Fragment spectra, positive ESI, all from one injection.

Spectrum(Spectrum="F1", Energy=20, PrecursorMz=283.1302, Charge="1+", peakList={100.0744: (39.18, "C5H10NO+"), 101.0698: (25.34, "C4H9N2O+"), 102.0539: (31.54, "C4H8NO2+"), 121.0302: (51.12, "C4H9O2S+"), 133.0987: 27.22, 135.0083: 39.67, 145.0968: 20.39, 146.0797: (19.23, "C6H12NO3+"), 160.0409: 21.08, 176.0717: (62.94, "C7H14NO2S+"), 182.9560: 22.16, 202.0875: (23.07, "C9H16NO2S+ (loss of CH7NO3)"), 212.0934: (41.28, "C7H18NO4S+ (loss of C3H5NO)"), 219.1130: 28.03, 229.0965: 57.23, 230.0830: (25.10, "C10H16NO3S+ (loss of 2 H2O + NH3)"), 238.1082: (61.91, "C9H20NO4S+ (loss of CH3NO)"), 247.1091: (100.00, "C10H19N2O3S+ (loss of 2 H2O)"), 255.1326: 20.87, 265.1192: (30.15, "C10H21N2O4S+ (loss of H2O)"), 266.1013: 58.50, 283.1280: (54.69, "C10H23N2O5S+ (precursor)")})
Likely formula C10H22N2O5S ([M+H]+, ion C10H23N2O5S+). Retention 957 s.

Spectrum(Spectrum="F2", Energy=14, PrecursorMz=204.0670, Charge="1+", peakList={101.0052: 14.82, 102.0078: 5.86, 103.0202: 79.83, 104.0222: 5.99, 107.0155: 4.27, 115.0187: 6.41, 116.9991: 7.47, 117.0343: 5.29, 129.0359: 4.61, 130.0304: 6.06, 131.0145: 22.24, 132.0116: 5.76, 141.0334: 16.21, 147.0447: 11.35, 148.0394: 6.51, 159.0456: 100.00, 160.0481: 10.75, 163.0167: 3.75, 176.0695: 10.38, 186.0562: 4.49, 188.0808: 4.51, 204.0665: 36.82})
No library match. Candidate ion formulas, none certain: C8H14NO3S+ 0.91. If C8H14NO3S+: fragments: 186.0562 C8H12NO2S+, 159.0456 C7H11O2S+, 131.0145 C5H7O2S+, 130.0304 C5H8NOS+, 129.0359 C6H9OS+, 116.9991 C4H5O2S+, 107.0155 C3H7O2S+, 103.0202 C4H7OS+, 101.0052 C4H5OS+. Neutral losses: CH3NO to 159.0456. Retention 957 s.

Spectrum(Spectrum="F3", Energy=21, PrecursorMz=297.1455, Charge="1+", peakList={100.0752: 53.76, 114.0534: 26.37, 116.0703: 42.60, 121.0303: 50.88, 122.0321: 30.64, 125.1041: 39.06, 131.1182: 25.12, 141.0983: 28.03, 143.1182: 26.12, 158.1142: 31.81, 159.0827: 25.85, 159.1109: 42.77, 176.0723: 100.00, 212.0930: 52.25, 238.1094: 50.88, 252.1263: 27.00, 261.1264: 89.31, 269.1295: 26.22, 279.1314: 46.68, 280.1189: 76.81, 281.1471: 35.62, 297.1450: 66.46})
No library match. No formula scored well. Neutral losses: NH3 to 280.1189. Small ions: 159.1109 C7H15N2O2+, 100.0752 C5H10NO+. Retention 958 s.

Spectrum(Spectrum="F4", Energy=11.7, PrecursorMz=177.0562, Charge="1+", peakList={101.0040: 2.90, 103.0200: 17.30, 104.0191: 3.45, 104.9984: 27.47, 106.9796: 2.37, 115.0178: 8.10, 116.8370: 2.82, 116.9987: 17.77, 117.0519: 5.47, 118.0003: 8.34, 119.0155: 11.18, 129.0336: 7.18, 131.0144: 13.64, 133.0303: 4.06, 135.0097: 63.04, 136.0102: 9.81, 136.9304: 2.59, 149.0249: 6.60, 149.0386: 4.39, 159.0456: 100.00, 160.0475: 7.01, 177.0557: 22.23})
Reads as aluminium adduct ion (AlC5H12NO4+). Retention 960 s.

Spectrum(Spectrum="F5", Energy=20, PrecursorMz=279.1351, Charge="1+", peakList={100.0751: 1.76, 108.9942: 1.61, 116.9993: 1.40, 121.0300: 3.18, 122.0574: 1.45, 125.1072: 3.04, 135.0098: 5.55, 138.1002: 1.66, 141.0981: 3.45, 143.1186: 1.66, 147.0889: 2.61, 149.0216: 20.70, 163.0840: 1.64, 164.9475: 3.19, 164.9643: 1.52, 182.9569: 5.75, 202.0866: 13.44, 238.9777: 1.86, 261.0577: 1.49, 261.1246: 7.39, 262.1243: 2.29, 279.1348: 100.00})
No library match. No formula scored well. Neutral losses: H2O to 261.1246. Small ions: 100.0751 C5H10NO+. Retention 961 s.

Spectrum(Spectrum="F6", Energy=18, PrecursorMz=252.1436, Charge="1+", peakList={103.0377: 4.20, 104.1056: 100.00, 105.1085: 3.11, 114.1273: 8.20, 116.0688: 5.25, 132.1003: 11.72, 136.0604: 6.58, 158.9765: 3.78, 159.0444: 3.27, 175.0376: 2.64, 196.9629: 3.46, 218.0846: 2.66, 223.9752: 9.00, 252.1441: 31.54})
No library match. Candidate ion formulas, none certain: C11H18N5O2+ 0.21. Small ions: 136.0604 C5H6N5+, 132.1003 C6H14NO2+, 104.1056 C5H14NO+. Retention 961 s.

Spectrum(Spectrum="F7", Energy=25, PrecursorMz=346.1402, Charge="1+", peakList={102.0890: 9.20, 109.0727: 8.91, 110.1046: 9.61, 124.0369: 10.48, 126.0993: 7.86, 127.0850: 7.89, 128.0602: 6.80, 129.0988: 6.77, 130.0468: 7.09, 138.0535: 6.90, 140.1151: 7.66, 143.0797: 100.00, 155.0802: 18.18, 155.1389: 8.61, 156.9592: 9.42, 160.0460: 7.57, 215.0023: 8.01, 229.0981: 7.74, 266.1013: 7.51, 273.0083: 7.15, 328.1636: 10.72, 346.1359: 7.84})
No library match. No formula scored well. Small ions: 155.0802 C7H11N2O2+, 143.0797 C6H11N2O2+, 138.0535 C7H8NO2+, 127.0850 C6H11N2O+. Retention 962 s.

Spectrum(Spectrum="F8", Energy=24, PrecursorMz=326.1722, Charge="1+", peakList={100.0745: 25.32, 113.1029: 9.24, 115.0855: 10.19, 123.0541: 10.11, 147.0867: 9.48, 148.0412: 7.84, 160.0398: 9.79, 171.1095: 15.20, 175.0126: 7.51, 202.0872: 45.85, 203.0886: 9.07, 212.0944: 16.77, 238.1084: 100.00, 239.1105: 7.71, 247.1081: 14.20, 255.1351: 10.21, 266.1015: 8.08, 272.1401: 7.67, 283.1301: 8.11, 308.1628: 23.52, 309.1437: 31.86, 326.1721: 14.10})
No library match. No formula scored well. Small ions: 123.0541 C6H7N2O+, 115.0855 C5H11N2O+, 100.0745 C5H10NO+. Retention 962 s.

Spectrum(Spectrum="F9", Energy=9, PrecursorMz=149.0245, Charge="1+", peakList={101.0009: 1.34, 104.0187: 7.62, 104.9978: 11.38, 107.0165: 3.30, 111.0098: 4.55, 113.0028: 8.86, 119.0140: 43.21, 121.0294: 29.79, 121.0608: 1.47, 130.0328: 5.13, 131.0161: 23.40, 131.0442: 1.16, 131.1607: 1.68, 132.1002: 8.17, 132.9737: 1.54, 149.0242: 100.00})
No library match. No formula scored well. Neutral losses: CO to 121.0294, CH2O to 119.0140, 2 H2O to 113.0028. Retention 964 s.

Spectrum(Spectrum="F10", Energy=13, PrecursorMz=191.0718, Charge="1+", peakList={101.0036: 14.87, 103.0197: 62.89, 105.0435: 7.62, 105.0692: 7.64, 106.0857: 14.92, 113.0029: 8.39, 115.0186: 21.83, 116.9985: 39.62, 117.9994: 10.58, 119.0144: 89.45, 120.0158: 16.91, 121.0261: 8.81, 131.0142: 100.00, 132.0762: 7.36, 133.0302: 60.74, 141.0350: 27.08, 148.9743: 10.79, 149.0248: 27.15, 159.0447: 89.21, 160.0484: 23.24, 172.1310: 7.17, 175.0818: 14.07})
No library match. No formula scored well. Neutral losses: CH4O to 159.0447, C3H6 to 149.0248. Retention 964 s.

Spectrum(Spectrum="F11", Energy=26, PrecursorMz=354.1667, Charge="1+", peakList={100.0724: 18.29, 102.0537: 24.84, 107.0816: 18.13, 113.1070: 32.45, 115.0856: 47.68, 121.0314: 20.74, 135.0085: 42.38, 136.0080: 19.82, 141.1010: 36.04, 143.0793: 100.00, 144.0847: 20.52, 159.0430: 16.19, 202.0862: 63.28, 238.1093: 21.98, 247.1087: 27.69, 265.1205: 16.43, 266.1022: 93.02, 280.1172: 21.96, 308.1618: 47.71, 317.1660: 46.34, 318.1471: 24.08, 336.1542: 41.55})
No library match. No formula scored well. Neutral losses: CH2O2 to 308.1618. Small ions: 141.1010 C7H13N2O+, 115.0856 C5H11N2O+, 102.0537 C4H8NO2+. Retention 964 s.

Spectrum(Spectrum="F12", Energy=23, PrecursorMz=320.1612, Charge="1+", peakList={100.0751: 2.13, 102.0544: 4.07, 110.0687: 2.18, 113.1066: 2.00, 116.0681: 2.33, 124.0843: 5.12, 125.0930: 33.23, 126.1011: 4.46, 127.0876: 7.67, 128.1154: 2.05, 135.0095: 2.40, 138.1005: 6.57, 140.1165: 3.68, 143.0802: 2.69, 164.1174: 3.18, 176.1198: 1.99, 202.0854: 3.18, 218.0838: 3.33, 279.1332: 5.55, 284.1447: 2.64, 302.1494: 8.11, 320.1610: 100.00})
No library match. No formula scored well. Neutral losses: H2O to 302.1494. Small ions: 143.0802 C6H11N2O2+, 140.1165 C7H14N3+, 126.1011 C6H12N3+, 113.1066 C6H13N2+, 102.0544 C4H8NO2+, 100.0751 C5H10NO+. Retention 965 s.

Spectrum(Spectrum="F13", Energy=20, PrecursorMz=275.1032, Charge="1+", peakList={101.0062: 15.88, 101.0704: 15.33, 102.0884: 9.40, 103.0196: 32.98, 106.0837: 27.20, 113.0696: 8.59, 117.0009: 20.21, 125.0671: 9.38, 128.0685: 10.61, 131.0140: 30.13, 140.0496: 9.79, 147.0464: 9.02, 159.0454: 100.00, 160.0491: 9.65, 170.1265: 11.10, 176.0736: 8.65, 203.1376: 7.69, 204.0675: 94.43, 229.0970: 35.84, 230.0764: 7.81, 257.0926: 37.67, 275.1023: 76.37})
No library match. No formula scored well. Neutral losses: H2O to 257.0926, CH2O2 to 229.0970. Small ions: 113.0696 C5H9N2O+, 101.0704 C4H9N2O+. Retention 968 s.

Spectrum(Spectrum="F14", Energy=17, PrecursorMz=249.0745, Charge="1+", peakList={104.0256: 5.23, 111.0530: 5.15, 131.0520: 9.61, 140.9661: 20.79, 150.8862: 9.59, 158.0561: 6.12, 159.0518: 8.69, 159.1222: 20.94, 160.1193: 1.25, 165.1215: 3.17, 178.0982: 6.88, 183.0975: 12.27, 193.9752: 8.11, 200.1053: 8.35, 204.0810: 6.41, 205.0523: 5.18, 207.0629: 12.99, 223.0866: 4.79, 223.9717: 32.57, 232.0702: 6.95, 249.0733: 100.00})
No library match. No formula scored well. Neutral losses: C2H2O to 207.0629. Retention 968 s.

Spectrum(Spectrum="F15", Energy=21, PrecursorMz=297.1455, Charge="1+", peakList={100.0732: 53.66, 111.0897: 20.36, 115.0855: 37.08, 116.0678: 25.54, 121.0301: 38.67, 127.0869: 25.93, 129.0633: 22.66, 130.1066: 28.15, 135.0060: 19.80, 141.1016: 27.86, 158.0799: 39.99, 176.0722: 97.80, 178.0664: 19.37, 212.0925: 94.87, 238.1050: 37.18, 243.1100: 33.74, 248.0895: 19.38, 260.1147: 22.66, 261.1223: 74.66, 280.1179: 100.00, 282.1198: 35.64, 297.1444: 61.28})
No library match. Candidate ion formulas, none certain: C11H25N2O5S+ 0.37. Neutral losses: NH3 to 280.1179. Small ions: 115.0855 C5H11N2O+. Retention 969 s.

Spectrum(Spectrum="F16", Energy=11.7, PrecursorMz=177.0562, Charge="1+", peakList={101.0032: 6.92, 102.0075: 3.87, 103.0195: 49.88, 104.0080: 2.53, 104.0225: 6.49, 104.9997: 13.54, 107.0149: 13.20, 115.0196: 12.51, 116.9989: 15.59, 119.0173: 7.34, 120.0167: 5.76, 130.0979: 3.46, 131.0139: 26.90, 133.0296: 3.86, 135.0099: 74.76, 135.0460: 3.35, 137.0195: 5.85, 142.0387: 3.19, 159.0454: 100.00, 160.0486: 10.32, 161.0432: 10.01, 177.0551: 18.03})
Reads as aluminium adduct ion (AlC5H12NO4+). Retention 971 s.

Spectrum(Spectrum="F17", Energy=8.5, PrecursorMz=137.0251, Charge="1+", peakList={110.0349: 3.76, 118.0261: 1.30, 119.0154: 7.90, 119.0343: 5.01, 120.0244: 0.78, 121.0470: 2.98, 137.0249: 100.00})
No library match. No formula scored well. Neutral losses: H2O to 119.0154. Retention 971 s.

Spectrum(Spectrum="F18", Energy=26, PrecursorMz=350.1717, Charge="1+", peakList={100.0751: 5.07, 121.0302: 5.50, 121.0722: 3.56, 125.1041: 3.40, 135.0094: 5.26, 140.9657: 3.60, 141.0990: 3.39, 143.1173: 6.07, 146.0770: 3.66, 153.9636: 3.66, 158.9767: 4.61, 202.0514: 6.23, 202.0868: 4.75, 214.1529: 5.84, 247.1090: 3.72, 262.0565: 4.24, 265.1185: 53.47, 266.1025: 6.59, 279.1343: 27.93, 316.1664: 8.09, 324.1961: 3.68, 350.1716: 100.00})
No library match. Candidate ion formulas, none certain: C14H28N3O5S+ 0.12. Small ions: 100.0751 C5H10NO+. Retention 971 s.

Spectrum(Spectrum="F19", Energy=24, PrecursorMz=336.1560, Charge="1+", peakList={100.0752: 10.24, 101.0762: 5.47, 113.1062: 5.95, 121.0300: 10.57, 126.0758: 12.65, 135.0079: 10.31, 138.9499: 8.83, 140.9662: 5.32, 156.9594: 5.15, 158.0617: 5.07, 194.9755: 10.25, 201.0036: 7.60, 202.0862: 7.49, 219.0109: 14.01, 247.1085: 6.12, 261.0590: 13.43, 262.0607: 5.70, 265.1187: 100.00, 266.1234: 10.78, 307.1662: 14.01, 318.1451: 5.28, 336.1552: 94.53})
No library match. Candidate ion formulas, none certain: C13H26N3O5S+ 0.27. Small ions: 113.1062 C6H13N2+, 100.0752 C5H10NO+. Retention 972 s.

Spectrum(Spectrum="F20", Energy=8, PrecursorMz=131.0144, Charge="1+", peakList={101.0040: (3.13, "C4H5OS+ (loss of CH2O)"), 103.0195: (16.38, "C4H7OS+ (loss of CO)"), 113.0038: (71.78, "C5H5OS+ (loss of H2O)"), 113.1058: 8.41, 113.9899: 5.88, 114.0010: 3.02, 131.0146: (100.00, "C5H7O2S+ (precursor)")})
Ion formula probably C5H7O2S+. Retention 972 s.

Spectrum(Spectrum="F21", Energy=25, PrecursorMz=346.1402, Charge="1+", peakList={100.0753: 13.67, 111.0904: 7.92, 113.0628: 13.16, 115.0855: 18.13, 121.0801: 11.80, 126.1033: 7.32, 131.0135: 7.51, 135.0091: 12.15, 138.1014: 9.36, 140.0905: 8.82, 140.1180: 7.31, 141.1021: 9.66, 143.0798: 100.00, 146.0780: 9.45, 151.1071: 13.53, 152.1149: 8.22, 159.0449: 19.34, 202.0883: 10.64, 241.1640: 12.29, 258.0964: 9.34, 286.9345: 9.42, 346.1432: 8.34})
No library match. No formula scored well. Small ions: 143.0798 C6H11N2O2+, 138.1014 C7H12N3+, 115.0855 C5H11N2O+, 111.0904 C6H11N2+, 100.0753 C5H10NO+. Retention 972 s.

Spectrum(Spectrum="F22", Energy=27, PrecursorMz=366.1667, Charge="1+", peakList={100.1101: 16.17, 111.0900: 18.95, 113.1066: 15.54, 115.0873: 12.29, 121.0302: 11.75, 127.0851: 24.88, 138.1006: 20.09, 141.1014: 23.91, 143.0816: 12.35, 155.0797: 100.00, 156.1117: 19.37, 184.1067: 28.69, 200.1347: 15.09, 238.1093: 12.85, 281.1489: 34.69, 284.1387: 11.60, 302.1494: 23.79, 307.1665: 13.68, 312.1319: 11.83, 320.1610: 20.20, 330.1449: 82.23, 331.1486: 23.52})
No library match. No formula scored well. Neutral losses: 2 H2O to 330.1449, CH2O2 to 320.1610, CH2O2 + H2O to 302.1494. Small ions: 156.1117 C7H14N3O+, 155.0797 C7H11N2O2+, 141.1014 C7H13N2O+, 127.0851 C6H11N2O+, 113.1066 C6H13N2+. Retention 973 s.

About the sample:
Source: Homo sapiens
Acquired on: Agilent 6550 QTOF
Method: HILIC positive mode
Material: follicular fluid
Clinical group: unexplained infertility
Sample: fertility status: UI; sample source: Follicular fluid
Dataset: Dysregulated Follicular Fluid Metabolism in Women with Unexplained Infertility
